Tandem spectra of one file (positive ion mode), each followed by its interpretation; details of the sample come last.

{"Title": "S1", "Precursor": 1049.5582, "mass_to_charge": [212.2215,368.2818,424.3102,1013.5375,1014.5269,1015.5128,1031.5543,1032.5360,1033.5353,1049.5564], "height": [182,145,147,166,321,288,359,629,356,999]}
Ion formula probably C54H73N12O10+. This scan alone may not settle the call. Estimated probability 0.78. Retention time: 263 s.
Peaks:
- 368.2818 C22H34N5+
- 1013.5375 C54H69N12O8+ loss of 2 H2O
- 1015.5128 C53H67N12O9+ loss of CH6O
- 1033.5353 C54H71N11O10+•
- 1049.5564 precursor

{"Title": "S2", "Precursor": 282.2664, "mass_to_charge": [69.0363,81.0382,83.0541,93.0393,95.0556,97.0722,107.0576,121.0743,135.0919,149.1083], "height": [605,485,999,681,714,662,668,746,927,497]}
Formula: undetermined. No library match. Retention time: 357 s.

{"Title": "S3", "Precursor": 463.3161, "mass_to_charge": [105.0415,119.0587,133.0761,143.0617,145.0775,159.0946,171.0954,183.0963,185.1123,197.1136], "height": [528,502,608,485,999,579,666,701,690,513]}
Low-mass fragments fit 133.0761 C8H9N2+. Formula: undetermined. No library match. Retention time: 279 s.

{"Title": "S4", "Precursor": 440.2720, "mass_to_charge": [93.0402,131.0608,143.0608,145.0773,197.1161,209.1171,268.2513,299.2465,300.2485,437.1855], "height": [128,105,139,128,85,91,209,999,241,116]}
Low-mass fragments fit 143.0608 C9H7N2+, 131.0608 C8H7N2+. Formula: undetermined. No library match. Retention time: 283 s.

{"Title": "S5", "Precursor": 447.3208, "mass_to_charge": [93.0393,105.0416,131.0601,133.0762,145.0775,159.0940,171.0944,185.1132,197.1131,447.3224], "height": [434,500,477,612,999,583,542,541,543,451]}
Low-mass fragments fit 133.0762 C8H9N2+, 131.0601 C8H7N2+. Formula: undetermined. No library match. Retention time: 323 s.

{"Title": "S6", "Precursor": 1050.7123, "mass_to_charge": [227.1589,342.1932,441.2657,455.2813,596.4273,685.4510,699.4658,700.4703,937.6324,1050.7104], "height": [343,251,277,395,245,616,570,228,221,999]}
Formula: undetermined. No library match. Retention time: 384 s.

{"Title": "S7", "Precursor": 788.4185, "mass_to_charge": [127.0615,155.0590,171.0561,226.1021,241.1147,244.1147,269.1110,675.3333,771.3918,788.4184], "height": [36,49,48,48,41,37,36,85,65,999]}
Precursor loses NH3 to 771.3918. Formula: undetermined. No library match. Retention time: 158 s.

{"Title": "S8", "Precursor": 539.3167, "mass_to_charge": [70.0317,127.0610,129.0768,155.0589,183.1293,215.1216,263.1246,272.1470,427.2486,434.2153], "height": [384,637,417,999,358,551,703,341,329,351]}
Formula: undetermined. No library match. Retention time: 166 s.

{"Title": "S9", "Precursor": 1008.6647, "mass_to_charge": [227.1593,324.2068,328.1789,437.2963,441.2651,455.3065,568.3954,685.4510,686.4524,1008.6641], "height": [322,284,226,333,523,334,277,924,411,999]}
Formula: undetermined. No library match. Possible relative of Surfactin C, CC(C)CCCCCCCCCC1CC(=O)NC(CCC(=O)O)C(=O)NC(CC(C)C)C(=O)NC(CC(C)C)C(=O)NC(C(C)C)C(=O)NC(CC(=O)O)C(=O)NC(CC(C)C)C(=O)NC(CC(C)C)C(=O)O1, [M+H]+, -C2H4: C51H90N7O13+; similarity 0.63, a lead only. Retention time: 362 s.

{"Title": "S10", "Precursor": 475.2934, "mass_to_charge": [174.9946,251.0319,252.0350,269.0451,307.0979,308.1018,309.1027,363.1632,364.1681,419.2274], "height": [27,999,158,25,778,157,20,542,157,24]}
Ion formula probably C26H35N8O+. Another ion of the same compound would help confirm this. Some main peaks are unassigned, so the spectrum may be mixed. Retention time: 341 s.

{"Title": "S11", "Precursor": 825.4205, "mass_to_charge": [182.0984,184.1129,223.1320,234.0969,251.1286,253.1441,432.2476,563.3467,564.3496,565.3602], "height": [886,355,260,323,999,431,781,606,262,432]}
Formula: undetermined. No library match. Retention time: 258 s.

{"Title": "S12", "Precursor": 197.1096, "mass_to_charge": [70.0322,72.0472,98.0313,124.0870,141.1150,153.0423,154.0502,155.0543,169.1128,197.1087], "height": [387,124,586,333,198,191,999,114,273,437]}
Formula: undetermined. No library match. Retention time: 263 s.

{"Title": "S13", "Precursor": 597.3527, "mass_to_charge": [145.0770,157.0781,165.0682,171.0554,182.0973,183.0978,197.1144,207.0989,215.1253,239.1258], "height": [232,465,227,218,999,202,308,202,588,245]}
Formula: undetermined. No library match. Retention time: 241 s.

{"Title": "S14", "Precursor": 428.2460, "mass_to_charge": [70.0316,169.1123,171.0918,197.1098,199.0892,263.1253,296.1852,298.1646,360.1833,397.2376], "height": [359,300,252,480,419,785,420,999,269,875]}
Precursor loses C5H8 to 360.1833. Low-mass fragments fit 171.0918 C11H11N2+. Formula: undetermined. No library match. Retention time: 199 s.

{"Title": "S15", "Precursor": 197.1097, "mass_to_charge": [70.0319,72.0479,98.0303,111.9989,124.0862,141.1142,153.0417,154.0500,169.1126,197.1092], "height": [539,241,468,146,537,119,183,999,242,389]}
Formula: undetermined. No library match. Retention time: 301 s.

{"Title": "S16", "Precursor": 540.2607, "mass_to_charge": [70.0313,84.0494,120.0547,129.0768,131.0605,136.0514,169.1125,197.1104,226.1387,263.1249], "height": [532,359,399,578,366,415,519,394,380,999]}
Low-mass fragments fit 131.0605 C8H7N2+. Formula: undetermined. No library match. Retention time: 195 s.

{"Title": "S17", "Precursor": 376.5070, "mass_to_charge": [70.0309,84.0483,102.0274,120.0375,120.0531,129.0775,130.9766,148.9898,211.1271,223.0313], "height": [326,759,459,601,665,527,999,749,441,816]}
Likely inorganic or metal-containing ion. This scan alone may not settle the call. Estimated probability 0.78. Retention time: 265 s.

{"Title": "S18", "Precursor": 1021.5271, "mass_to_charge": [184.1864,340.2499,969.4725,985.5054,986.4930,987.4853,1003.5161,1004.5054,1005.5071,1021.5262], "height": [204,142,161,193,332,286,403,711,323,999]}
Precursor loses H2O to 1003.5161, 2 H2O to 985.5054. Formula: undetermined. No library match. Retention time: 243 s.

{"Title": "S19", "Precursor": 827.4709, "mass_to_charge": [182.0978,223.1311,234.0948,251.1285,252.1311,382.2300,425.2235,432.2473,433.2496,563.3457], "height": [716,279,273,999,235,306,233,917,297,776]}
Formula: undetermined. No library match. Retention time: 257 s.

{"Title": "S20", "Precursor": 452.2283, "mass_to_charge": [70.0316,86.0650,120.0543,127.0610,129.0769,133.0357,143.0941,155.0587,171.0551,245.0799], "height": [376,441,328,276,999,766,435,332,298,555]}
Formula: undetermined. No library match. Retention time: 148 s.

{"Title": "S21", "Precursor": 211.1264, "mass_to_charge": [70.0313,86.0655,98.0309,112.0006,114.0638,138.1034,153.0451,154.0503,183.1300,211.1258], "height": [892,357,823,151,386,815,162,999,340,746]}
Precursor loses CO to 183.1300. Formula: undetermined. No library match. Retention time: 300 s.

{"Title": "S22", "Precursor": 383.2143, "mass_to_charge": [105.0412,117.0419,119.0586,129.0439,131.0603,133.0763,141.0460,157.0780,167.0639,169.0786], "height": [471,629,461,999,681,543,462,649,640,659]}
Low-mass fragments fit 133.0763 C8H9N2+, 131.0603 C8H7N2+. Formula: undetermined. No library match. Retention time: 234 s.

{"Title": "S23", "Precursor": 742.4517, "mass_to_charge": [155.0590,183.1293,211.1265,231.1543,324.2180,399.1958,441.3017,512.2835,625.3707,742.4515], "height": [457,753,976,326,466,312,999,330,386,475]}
Ion formula probably C38H60N7O8+. The call may need more than this one scan. Estimated probability 0.56. Retention time: 210 s.
Candidates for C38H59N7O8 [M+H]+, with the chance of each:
- CCC(C)C(NC(=O)C(NC(=O)C1CCCN1C(=O)C(Cc1ccccc1)NC(=O)C1CCCN1C(=O)CN)C(C)CC)C(=O)NC(C(=O)O)C(C)C 0.13
- CCC(C)C(NC(=O)C1CCCN1C(=O)C(Cc1ccccc1)NC(=O)C1CCCN1C(=O)CN)C(=O)NC(CC(C)C)C(=O)NC(C(=O)O)C(C)C 0.07
- not listed 0.80
Peaks:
- 399.1958 C27H27O3+
- 512.2835 C22H38N7O7+
- 625.3707 C33H49N6O6+
- 742.4515 precursor

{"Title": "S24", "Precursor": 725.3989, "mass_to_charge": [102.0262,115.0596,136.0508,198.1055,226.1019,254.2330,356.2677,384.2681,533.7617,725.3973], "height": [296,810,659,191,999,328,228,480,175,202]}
Formula: undetermined. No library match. Retention time: 276 s.

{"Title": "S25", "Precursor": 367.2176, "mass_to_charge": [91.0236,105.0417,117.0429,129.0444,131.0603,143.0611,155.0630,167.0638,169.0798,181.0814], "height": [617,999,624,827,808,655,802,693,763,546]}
Low-mass fragments fit 131.0603 C8H7N2+, 129.0444 C8H5N2+. Formula: undetermined. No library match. Retention time: 235 s.

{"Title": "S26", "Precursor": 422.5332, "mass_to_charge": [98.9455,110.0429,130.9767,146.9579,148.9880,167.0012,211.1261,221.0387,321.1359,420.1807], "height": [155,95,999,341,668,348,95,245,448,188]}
Likely inorganic or metal-containing ion. This scan alone may not settle the call. Estimated probability 0.78. Retention time: 311 s.

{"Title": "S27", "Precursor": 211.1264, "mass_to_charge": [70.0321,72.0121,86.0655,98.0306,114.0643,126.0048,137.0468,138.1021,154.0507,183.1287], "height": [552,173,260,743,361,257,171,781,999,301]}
Formula: undetermined. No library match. Retention time: 260 s.

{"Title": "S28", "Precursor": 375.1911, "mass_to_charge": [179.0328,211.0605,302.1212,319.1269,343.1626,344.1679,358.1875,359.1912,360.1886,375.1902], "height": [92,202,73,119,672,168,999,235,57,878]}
Ion formula probably C20H27N2O5+. Another ion of the same compound would help confirm this. Estimated probability 0.51. Retention time: 276 s.
Peaks:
- 211.0605 C10H11O5+
- 358.1875 C20H26N2O4+•
- 375.1902 precursor

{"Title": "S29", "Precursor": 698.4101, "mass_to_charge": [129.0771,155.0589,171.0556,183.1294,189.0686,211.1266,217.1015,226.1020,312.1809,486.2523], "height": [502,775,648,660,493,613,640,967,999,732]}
Formula: undetermined. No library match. Retention time: 161 s.

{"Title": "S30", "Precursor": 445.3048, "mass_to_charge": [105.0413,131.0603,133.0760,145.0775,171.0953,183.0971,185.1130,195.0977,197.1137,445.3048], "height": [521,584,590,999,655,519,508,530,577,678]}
Low-mass fragments fit 133.0760 C8H9N2+, 131.0603 C8H7N2+. Formula: undetermined. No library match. Retention time: 279 s.

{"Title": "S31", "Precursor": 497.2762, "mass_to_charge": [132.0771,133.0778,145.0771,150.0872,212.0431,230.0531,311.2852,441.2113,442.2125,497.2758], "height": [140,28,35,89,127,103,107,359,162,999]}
Ion formula probably C26H34N8NaO+. This scan alone may not settle the call. Retention time: 341 s.

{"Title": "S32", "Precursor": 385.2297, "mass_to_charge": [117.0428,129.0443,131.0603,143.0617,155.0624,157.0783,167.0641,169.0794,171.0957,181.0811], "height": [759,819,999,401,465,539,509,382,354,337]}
Low-mass fragments fit 131.0603 C8H7N2+, 129.0443 C8H5N2+. Formula: undetermined. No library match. Retention time: 253 s.

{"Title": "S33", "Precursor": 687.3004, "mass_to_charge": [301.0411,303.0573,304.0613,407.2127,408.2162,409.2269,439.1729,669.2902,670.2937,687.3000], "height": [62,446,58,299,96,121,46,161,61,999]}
Likely formula C34H48O13 ([M+Na]+, ion C34H48NaO13+). Retention time: 235 s.

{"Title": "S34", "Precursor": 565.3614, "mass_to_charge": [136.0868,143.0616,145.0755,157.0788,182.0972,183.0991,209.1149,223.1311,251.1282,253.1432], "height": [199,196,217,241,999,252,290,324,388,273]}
Low-mass fragments fit 145.0755 C9H9N2+, 136.0868 C7H10N3+. Formula: undetermined. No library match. Retention time: 276 s.

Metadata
Species named by the depositors: Skin microbe isolates
Instrument: impact HD
Material: culture extract of skin isolate
Medium: TSB
Extract: SPE HLB, 100% MeOH elution
Setting: human skin isolate
Project: Human Skin Microbiome Isolates
